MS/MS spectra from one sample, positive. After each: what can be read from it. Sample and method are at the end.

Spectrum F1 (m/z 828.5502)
over 20% | 146.9824 184.0730 305.9821 645.4770
5 to 20% | 124.9988 306.9834 647.5114 769.4794 [C45H70O8P+ (C3H9N lost)] 771.5014 828.5550 [C48H79NO8P+ precursor]
Result: Ion formula probably C48H79NO8P+. Retention time: 478 s.

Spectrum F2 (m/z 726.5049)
over 20% | 146.9829 184.0725
5 to 20% | 361.2731 [C23H37O3+] 362.2712 542.4882 545.4544 [C35H61O4+] 666.4772
up to 5% | 521.4703 543.4362 667.5102
Result: Ion C40H73NO8P+, likely [M+H]+ of C40H72NO8P; structure open. Retention time: 489 s.

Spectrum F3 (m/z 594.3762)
over 20% | 98.9838 [H4O4P+] 184.0737 409.3660 [C26H49O3+]
5 to 20% | 104.1065 [C5H14NO+] 121.1031 155.0107 [C3H8O5P+] 173.0236 196.1127 [C14H14N+] 335.3219 422.3646 [C26H48NO3+]
Result: A weak lead: PS O-23:1, C29H56NO9P, [M+H]+. Retention time: 495 s.

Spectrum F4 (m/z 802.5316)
over 20% | 146.9817 [C2H5NaO4P+] 184.0727
5 to 20% | 283.9999 621.4860 622.4866 745.4742
up to 5% | 104.1093 185.0704 743.4427 746.4767
Result: The ion is C44H78NNaO8P+. This scan alone may not settle the call. Retention time: 505 s.

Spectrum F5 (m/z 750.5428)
over 20% | 146.9804 184.0732
5 to 20% | 86.0962 [C5H12N+] 361.2732 [C23H37O3+] 547.4733 [C35H63O4+] 569.4573 570.4517 571.4696 [C37H63O4+] 693.4476 695.4611
Result: Ion formula probably C43H77NO7P+. Retention time: 513 s.

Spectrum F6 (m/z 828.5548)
over 20% | 184.0740
5 to 20% | 146.9835 [C4H4O4P+] 185.0760 305.9809 306.9816 645.4858 646.4945 647.5008 769.4734 771.4951 [C43H73NaO8P+ (C3H7N lost)]
Result: Ion formula probably C46H80NNaO8P+. Retention time: 517 s.

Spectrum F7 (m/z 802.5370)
over 20% | 146.9818 [C2H5NaO4P+] 184.0737
5 to 20% | 619.4620 621.4844 622.4874 745.4742 802.5368 [C44H78NNaO8P+ precursor]
up to 5% | 599.5015 620.4705 743.4597 [C41H69NaO8P+ (C3H9N lost)]
Result: The ion is C44H78NNaO8P+. This scan alone may not settle the call. Retention time: 521 s.

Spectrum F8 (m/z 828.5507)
over 20% | 146.9826 [C2H5NaO4P+] 184.0742 645.4777 828.5509 [C46H80NNaO8P+ precursor]
5 to 20% | 86.0983 305.9807 646.4884 647.4956 769.4712 771.4998
Result: Ion formula probably C46H80NNaO8P+. Retention time: 522 s.

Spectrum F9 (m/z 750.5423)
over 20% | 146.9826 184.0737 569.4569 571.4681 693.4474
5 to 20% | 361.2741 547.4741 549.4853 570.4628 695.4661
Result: Ion formula probably C43H77NO7P+. Some main peaks are unassigned, so the spectrum may be mixed. Retention time: 528 s.

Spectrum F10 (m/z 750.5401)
over 20% | 146.9819 184.0744 361.2723 [C23H37O3+]
5 to 20% | 279.2691 [C19H35O+] 387.2874 390.2798 [C27H36NO+] 570.4688 [C40H60NO+] 571.4619 609.5186 747.5776
Result: Ion formula probably C43H77NO7P+. Retention time: 534 s.

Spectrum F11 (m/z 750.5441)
over 20% | 146.9820 184.0729 185.0771 361.2760
5 to 20% | 133.0996 135.1167 [C10H15+] 390.2697 569.4579 [C37H61O4+] 693.4416 748.5955
Result: Ion formula probably C43H77NO7P+. Retention time: 535 s.

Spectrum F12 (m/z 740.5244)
over 20% | 184.0734 601.5237
5 to 20% | 186.0794 313.2704 597.4805 599.4991 600.4980 [C38H66NO4+] 602.5238
up to 5% | 164.0080 265.2556
Result: The ion is C41H75NO8P+. This scan alone may not settle the call. Retention time: 549 s.

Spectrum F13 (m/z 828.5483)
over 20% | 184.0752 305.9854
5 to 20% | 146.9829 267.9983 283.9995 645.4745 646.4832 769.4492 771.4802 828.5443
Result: Ion formula probably C48H79NO8P+. This scan alone may not settle the call. Retention time: 552 s.

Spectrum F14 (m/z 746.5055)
over 20% | 184.0733 361.2703 [C21H38NaO3+]
5 to 20% | 185.0763 385.2720 387.2919 602.5203 703.4816
up to 5% | 125.0011 203.1768 601.5237
Result: Ion formula probably C41H74NNaO7P+. Retention time: 556 s.

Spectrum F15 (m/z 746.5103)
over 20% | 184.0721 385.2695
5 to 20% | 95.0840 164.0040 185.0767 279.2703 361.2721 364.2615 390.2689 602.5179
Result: The ion is C41H74NNaO7P+. Another ion of the same compound would help confirm this. Retention time: 562 s.

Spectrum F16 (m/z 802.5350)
over 20% | 184.0723
5 to 20% | 146.9786 185.0783 230.9618 262.9471 283.9998 621.4960 622.4848 [C40H64NO4+] 745.4985 746.4882
Result: Ion formula probably C46H77NO8P+. Retention time: 563 s.

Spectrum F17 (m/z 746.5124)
over 20% | 184.0753 385.2773 [C28H35N+•]
5 to 20% | 95.0870 107.0856 [C8H11+] 135.1175 [C10H15+] 157.0997 279.2684 [C19H35O+] 361.2726 [C23H37O3+] 364.2584 601.5130
Result: Ion formula probably C43H73NO7P+. Retention time: 567 s.

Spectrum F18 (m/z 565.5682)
over 20% | 264.2662 265.2690 282.2808 [C18H36NO+] 310.3105 [C20H40NO+]
5 to 20% | 252.2677 [C17H34N+] 253.2806 283.2862 299.3065 [C18H39N2O+] 309.3272 [C20H41N2+] 311.3114
Result: The ion is C36H73N2O2+. Retention time: 599 s.

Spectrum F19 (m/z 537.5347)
over 20% | 282.2779 [C18H36NO+] 283.2820 299.3010
5 to 20% | 264.2672 281.2968
up to 5% | 109.0976 121.0730 182.9626 265.2790 408.7108
Result: [M+H]+ of C34H68N2O2; a weak lead is N-[2-(hexadecanoylamino)ethyl]hexadecanamide, CCCCCCCCCCCCCCCC(=O)NCCNC(=O)CCCCCCCCCCCCCCC or something close to it. This scan alone may not settle the call. Retention time: 608 s.
Ranked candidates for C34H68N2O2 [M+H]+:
N-[2-(hexadecanoylamino)ethyl]hexadecanamide, CCCCCCCCCCCCCCCC(=O)NCCNC(=O)CCCCCCCCCCCCCCC 59%
other 41%

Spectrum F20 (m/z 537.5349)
over 20% | 282.2794 [C18H36NO+] 283.2799
5 to 20% | 264.2661 281.2968 299.3045 [C18H39N2O+]
up to 5% | 253.2615 284.2831 300.2892
Result: [M+H]+ of C34H68N2O2; a weak lead is N-[2-(hexadecanoylamino)ethyl]hexadecanamide, CCCCCCCCCCCCCCCC(=O)NCCNC(=O)CCCCCCCCCCCCCCC or something close to it. Retention time: 613 s.
Ranked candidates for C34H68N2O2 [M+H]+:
N-[2-(hexadecanoylamino)ethyl]hexadecanamide, CCCCCCCCCCCCCCCC(=O)NCCNC(=O)CCCCCCCCCCCCCCC 67%
other 33%

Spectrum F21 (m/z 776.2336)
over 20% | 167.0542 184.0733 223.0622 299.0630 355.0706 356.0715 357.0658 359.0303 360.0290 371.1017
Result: Likely siloxane background ion. Retention time: 614 s.

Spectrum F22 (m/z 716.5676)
over 20% | 252.2676 [C17H34N+] 264.2681 [C18H34N+]
5 to 20% | 265.2720 282.2808 [C18H36NO+] 506.4923 [C33H64NO2+] 518.4894 519.4919 [C38H63+] 536.4916 537.5083 575.4961
Result: Likely the lipid HexCer 34:1;O3 (C40H77NO9, [M+H]+). This scan alone may not settle the call. Retention time: 614 s.

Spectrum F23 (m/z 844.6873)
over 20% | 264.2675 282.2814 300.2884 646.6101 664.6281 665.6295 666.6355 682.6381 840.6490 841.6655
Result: The ion is C48H94NO10+. Retention time: 617 s.

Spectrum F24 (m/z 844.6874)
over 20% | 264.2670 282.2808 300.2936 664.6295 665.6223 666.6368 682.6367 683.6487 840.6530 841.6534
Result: Ion formula probably C48H94NO10+. The call may need more than this one scan. Retention time: 618 s.

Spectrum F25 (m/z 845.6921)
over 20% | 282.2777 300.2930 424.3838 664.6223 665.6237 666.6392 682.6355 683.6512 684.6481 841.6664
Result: Likely the lipid HexCer 42:1;O4 (C48H93NO10, [M+H]+). The selected precursor is its M+1 isotope peak. Retention time: 621 s.

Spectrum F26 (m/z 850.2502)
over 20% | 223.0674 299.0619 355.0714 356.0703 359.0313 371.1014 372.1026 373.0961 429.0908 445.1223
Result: Likely siloxane background ion. Retention time: 644 s.

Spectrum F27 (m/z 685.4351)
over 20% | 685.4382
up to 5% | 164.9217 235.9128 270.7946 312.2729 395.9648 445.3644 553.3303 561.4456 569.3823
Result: Ion formula probably C42H63NaO4P+. Another ion of the same compound would help confirm this. Retention time: 697 s.

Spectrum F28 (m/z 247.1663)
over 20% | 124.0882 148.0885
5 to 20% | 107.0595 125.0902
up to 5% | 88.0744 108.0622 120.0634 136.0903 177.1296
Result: The ion is C12H19N6+. This scan alone may not settle the call. Retention time: 793 s.

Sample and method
Species: Mus musculus
Mass spectrometer: maXis
Method: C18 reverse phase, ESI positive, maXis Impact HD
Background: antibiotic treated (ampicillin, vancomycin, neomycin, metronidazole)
Material: colon
Extract: methanol-water (7:3)
Treatment: gavage of Tyrosocholic acid
Health: healthy
Data set: Antibiotic Mice All Tissue
